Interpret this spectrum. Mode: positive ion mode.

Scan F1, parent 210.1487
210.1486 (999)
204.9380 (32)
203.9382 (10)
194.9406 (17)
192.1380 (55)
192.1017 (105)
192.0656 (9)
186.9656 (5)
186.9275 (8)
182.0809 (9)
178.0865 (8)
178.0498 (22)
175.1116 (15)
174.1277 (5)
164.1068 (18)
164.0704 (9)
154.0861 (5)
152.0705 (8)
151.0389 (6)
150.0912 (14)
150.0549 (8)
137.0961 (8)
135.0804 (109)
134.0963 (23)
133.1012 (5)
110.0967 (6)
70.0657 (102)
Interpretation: Ion C12H20NO2+, likely [M+H]+ of C12H19NO2; structure open. Confidence 0.82. Eluted at 1.8 min.
Peak formulas, by exact mass: m/z 210.1486 precursor; m/z 192.1380 C12H18NO+ (H2O lost); m/z 175.1116 C12H15O+ (H2O + NH3 lost); m/z 174.1277 C12H16N+ (2 H2O lost); m/z 164.1068 C10H14NO+ (C2H6O lost); m/z 154.0861 C8H12NO2+ (C4H8 lost); m/z 152.0705 C8H10NO2+ (C4H10 lost); m/z 150.0912 C9H12NO+ (C3H8O lost); m/z 137.0961 C9H13O+ (C3H7NO lost); m/z 135.0804 C9H11O+ (C3H9NO lost); m/z 134.0963 C9H12N+ (C3H8O2 lost); m/z 133.1012 C10H13+ (C2H7NO2 lost); m/z 110.0967 C7H12N+; m/z 70.0657 C4H8N+

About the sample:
Source given for the study: environmental samples
Sample: method: laboratory 9; extract: PPL solid-phase extraction; material: algae extract
Title: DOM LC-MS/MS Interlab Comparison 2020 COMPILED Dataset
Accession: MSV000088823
